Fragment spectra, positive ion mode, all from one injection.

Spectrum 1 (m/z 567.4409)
565.385 = 5 / 379.266 = 4 / 378.264 = 22 <C22H36NO4+ (loss of C10H23NO2)> / 267.142 = 19 / 266.139 = 100 <C14H20NO4+> / 249.131 = 8 / 248.128 = 48 <C14H18NO3+> / 230.114 = 2 / 220.133 = 3 / 202.121 = 6
Interpretation: Likely formula C32H55NO6 ([M+NH4]+, ion C32H59N2O6+). Confidence 0.75. RT 13.8 min.

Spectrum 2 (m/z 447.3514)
195.134 = 2 / 193.123 = 3 / 178.131 = 16 / 177.128 = 100 <C12H17O+> / 175.111 = 4 <C12H15O+> / 159.116 = 2 / 149.133 = 6 / 108.053 = 4 / 107.050 = 30 <C7H7O+> / 83.086 = 5 <C6H11+>
Interpretation: Tentative composition C28H47O4+. Confidence 0.56. RT 13.7 min.

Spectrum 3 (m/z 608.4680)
606.437 = 65 / 435.299 = 28 <C25H41NO5+•> / 323.168 = 35 / 304.151 = 28 <C12H22N3O6+> / 276.164 = 26 <C19H20N2+•> / 266.142 = 23 <C17H18N2O+•> / 189.111 = 26 / 177.165 = 22 / 177.053 = 100 <C8H7N3O2+•> / 173.096 = 37 <C12H13O+> / 168.039 = 26 / 161.095 = 23 <C9H11N3+•> / 145.102 = 35 <C11H13+> / 107.085 = 28
Interpretation: Tentative composition C34H62N3O6+. This ion alone may not settle the call. Confidence 0.72. RT 13.8 min.

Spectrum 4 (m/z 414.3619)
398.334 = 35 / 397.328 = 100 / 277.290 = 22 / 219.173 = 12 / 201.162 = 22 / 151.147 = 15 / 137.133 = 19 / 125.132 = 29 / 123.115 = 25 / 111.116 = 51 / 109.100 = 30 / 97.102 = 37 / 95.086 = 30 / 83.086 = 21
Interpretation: Low-mass fragments fit 137.133 C10H17+, 125.132 C9H17+, 97.102 C7H13+, 95.086 C7H11+, 83.086 C6H11+. RT 13.6 min.

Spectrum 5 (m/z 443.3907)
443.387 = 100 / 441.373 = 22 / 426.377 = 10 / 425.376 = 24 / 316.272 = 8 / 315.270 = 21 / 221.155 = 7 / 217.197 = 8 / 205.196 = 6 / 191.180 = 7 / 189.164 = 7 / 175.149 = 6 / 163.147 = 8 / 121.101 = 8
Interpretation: Likely formula C30H50O2 ([M+H]+, ion C30H51O2+). RT 13.9 min.

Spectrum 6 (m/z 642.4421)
607.394 = 7 / 579.402 = 5 / 321.150 = 8 <C21H21O3+> / 197.095 = 4 / 178.058 = 7 / 177.055 = 50 <C10H9O3+> / 174.100 = 13 / 173.096 = 100 <C12H13O+> / 158.073 = 4 / 145.102 = 11 <C11H13+> / 145.065 = 26 <C10H9O+> / 144.056 = 4 / 131.049 = 13 <C9H7O+> / 79.055 = 6 <C6H7+>
Interpretation: Tentative composition C38H60NO7+. Confidence 0.77. RT 13.7 min.

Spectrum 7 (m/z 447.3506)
447.347 = 7 <C28H47O4+ precursor> / 178.131 = 15 / 177.127 = 100 <C12H17O+> / 149.131 = 2 / 108.051 = 2 / 107.049 = 22 <C7H7O+> / 83.085 = 4
Interpretation: Tentative composition C28H47O4+. Confidence 0.56. RT 13.7 min.

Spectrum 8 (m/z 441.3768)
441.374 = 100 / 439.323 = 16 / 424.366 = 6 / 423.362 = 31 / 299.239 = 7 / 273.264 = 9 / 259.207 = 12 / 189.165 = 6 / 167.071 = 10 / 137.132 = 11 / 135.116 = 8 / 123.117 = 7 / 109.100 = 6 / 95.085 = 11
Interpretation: Composition C30H49O2+; not identified further. RT 13.8 min.

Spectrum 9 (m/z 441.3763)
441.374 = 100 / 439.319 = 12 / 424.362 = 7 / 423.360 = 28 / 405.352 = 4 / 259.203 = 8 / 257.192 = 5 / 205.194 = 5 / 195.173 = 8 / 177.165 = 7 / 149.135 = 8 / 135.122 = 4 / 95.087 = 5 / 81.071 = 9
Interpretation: Composition C30H49O2+; not identified further. RT 13.8 min.

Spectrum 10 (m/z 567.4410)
565.388 = 18 / 550.412 = 4 / 379.268 = 11 / 378.263 = 45 <C22H36NO4+ (loss of C10H23NO2)> / 267.143 = 14 / 266.139 = 95 <C14H20NO4+> / 250.134 = 2 / 249.131 = 17 / 248.128 = 100 <C14H18NO3+> / 221.120 = 2 / 220.132 = 5 / 202.123 = 8 <C13H16NO+>
Interpretation: Likely formula C32H55NO6 ([M+NH4]+, ion C32H59N2O6+). Confidence 0.74. RT 13.9 min.

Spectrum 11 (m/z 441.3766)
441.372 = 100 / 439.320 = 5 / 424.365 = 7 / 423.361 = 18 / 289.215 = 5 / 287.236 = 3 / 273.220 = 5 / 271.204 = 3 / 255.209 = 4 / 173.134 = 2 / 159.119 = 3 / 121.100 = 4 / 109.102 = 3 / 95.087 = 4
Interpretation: Composition C30H49O2+; not identified further. RT 13.7 min.

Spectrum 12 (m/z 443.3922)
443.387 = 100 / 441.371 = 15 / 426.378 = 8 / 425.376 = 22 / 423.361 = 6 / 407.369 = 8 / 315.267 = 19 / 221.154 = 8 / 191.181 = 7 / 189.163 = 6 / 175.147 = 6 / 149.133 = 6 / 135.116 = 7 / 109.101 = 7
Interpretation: Tentative composition C30H51O2+. This scan alone may not settle the call. RT 13.9 min.

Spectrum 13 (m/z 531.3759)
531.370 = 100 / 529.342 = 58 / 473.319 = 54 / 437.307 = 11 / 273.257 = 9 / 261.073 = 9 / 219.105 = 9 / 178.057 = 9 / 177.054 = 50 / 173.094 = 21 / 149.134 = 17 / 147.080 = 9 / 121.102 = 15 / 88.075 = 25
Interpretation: Low-mass fragments fit 88.075 C4H10NO+. RT 13.6 min.

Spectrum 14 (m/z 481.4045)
479.349 = 3 / 465.376 = 7 / 464.371 = 17 / 353.247 = 4 / 352.248 = 15 <C20H34NO4+ (loss of C8H19N)> / 335.238 = 4 / 334.237 = 17 / 241.126 = 9 / 240.123 = 59 <C12H18NO4+> / 223.116 = 16 / 222.112 = 100 <C12H16NO3+> / 194.117 = 8 <C11H16NO2+> / 176.104 = 3 / 113.133 = 5 <C8H17+>
Interpretation: Likely formula C28H49NO4 ([M+NH4]+, ion C28H53N2O4+). Likely class: Fatty Acyls. Confidence 0.86. RT 13.9 min.

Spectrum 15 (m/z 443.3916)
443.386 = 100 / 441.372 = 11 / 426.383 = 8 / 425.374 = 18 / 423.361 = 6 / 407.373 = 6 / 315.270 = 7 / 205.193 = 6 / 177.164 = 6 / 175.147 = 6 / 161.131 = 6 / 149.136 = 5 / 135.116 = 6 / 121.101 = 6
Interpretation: Not annotated. RT 13.9 min.

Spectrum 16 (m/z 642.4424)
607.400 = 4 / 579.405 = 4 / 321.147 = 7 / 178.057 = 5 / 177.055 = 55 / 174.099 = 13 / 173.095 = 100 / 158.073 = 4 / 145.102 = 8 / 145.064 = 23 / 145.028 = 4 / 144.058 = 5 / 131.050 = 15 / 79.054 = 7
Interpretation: Low-mass fragments fit 145.102 C11H13+, 79.054 C6H7+. RT 13.7 min.

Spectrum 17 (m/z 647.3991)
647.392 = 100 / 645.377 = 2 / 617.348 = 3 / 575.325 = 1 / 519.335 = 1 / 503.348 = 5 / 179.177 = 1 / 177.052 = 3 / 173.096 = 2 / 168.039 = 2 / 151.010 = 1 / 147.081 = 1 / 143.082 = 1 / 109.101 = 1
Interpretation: Tentative composition C38H56NaO7+. This ion alone may not settle the call. RT 13.6 min.

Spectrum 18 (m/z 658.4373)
321.148 = 5 <C21H21O3+> / 197.098 = 4 / 195.066 = 5 <C10H11O4+> / 189.092 = 13 <C12H13O2+> / 178.058 = 14 / 177.055 = 100 <C10H9O3+> / 174.099 = 12 / 173.096 = 96 <C12H13O+> / 161.096 = 11 <C11H13O+> / 145.101 = 6 <C11H13+> / 145.065 = 19 <C10H9O+> / 145.029 = 12 <C9H5O2+> / 132.056 = 5 / 131.048 = 21
Interpretation: Likely formula C38H56O8 ([M+NH4]+, ion C38H60NO8+). Confidence 0.74. RT 13.8 min.

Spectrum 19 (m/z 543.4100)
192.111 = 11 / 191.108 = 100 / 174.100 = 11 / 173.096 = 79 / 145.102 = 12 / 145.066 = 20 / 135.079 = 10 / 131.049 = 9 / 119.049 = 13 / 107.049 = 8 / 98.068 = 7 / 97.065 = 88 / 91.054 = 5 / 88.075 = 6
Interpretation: Low-mass fragments fit 145.102 C11H13+, 107.049 C7H7O+, 97.065 C6H9O+, 91.054 C7H7+, 88.075 C4H10NO+. RT 13.9 min.

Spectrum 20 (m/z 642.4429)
579.398 = 3 / 321.148 = 7 <C21H21O3+> / 197.096 = 4 <C14H13O+> / 178.057 = 6 / 177.055 = 56 <C10H9O3+> / 174.100 = 14 / 173.096 = 100 <C12H13O+> / 158.074 = 5 / 145.101 = 10 <C11H13+> / 145.065 = 26 <C10H9O+> / 145.027 = 4 / 144.056 = 4 / 131.050 = 12 <C9H7O+> / 79.056 = 6
Interpretation: Tentative composition C38H60NO7+. Confidence 0.77. RT 13.7 min.

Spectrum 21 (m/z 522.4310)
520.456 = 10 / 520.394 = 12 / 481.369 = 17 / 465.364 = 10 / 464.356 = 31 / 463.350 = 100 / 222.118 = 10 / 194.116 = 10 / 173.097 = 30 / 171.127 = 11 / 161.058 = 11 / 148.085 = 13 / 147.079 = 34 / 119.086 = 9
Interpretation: Composition C30H56N3O4+; not identified further. This ion alone may not settle the call. RT 13.8 min.

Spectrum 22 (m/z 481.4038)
465.378 = 5 / 464.374 = 16 <C28H50NO4+ (loss of NH3)> / 353.253 = 4 / 352.248 = 15 <C20H34NO4+ (loss of C8H19N)> / 335.242 = 4 / 334.236 = 19 / 241.127 = 8 / 240.124 = 62 <C12H18NO4+> / 223.115 = 14 / 222.113 = 100 <C12H16NO3+> / 212.129 = 4 / 194.118 = 8 <C11H16NO2+> / 176.108 = 3 / 113.132 = 5 <C8H17+>
Interpretation: Likely formula C28H49NO4 ([M+NH4]+, ion C28H53N2O4+). Likely class: Fatty Acyls. Confidence 0.86. RT 13.8 min.

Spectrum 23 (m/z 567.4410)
565.387 = 7 / 490.390 = 2 / 379.269 = 11 / 378.264 = 32 <C22H36NO4+ (loss of C10H23NO2)> / 267.142 = 16 / 266.139 = 100 <C14H20NO4+> / 249.132 = 12 / 248.129 = 67 <C14H18NO3+> / 220.133 = 5 <C13H18NO2+> / 202.122 = 8 <C13H16NO+>
Interpretation: Likely formula C32H55NO6 ([M+NH4]+, ion C32H59N2O6+). Confidence 0.75. RT 13.8 min.

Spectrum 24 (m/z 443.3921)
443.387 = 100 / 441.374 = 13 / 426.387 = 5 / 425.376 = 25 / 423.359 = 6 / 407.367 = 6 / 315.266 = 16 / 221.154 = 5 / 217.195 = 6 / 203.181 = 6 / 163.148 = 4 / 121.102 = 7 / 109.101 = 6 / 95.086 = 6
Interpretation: Tentative composition C30H51O2+. This scan alone may not settle the call. RT 13.9 min.

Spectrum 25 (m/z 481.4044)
465.375 = 6 / 464.372 = 20 / 353.251 = 3 / 352.247 = 15 <C20H34NO4+ (loss of C8H19N)> / 335.241 = 4 / 334.237 = 17 / 241.126 = 9 / 240.123 = 60 <C12H18NO4+> / 223.116 = 15 / 222.113 = 100 <C12H16NO3+> / 212.128 = 2 / 194.118 = 7 <C11H16NO2+> / 176.109 = 3 / 113.133 = 4
Interpretation: Likely formula C28H49NO4 ([M+NH4]+, ion C28H53N2O4+). Likely class: Fatty Acyls. Confidence 0.86. RT 13.9 min.

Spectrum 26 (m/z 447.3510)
178.130 = 15 / 177.127 = 100 <C12H17O+> / 149.134 = 3 / 107.049 = 19 <C7H7O+> / 93.070 = 2 / 83.090 = 2
Interpretation: Tentative composition C28H47O4+. Confidence 0.56. RT 13.6 min.

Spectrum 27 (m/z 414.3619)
398.334 = 27 / 397.329 = 100 / 277.288 = 28 <C20H37+ (loss of C4H11NO4)> / 179.177 = 13 / 151.147 = 18 <C11H19+> / 137.133 = 23 <C10H17+> / 125.133 = 19 <C9H17+> / 123.118 = 30 <C9H15+> / 111.117 = 42 <C8H15+> / 109.101 = 37 <C8H13+> / 97.101 = 61 <C7H13+> / 95.085 = 24 <C7H11+> / 83.086 = 23 <C6H11+> / 81.070 = 14 <C6H9+>
Interpretation: Likely formula C24H44O4 ([M+NH4]+, ion C24H48NO4+). Confidence 0.99. RT 13.6 min.

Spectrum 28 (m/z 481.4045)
465.376 = 6 / 464.373 = 15 <C28H50NO4+ (loss of NH3)> / 353.250 = 3 / 352.247 = 13 <C20H34NO4+ (loss of C8H19N)> / 335.241 = 2 / 334.238 = 13 / 241.125 = 7 / 240.123 = 54 <C12H18NO4+> / 223.116 = 15 / 222.113 = 100 <C12H16NO3+> / 212.130 = 3 / 194.117 = 7 <C11H16NO2+> / 176.106 = 5 / 113.132 = 5 <C8H17+>
Interpretation: Likely formula C28H49NO4 ([M+NH4]+, ion C28H53N2O4+). Likely class: Fatty Acyls. Confidence 0.86. RT 13.9 min.

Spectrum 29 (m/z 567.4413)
565.385 = 3 / 490.384 = 2 / 379.265 = 2 / 378.264 = 7 <C22H36NO4+ (loss of C10H23NO2)> / 267.142 = 18 / 266.139 = 100 <C14H20NO4+> / 249.132 = 4 / 248.128 = 24 <C14H18NO3+> / 230.117 = 2 / 220.134 = 4 / 202.122 = 5
Interpretation: Likely formula C32H55NO6 ([M+NH4]+, ion C32H59N2O6+). Confidence 0.75. RT 13.9 min.

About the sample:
Source: Euphorbia hyssopifolia
Instrument: Maxis II q-TOF
Preparation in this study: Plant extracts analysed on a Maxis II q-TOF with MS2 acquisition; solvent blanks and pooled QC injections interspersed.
Sample: material: stem
Data set: Various plant parts
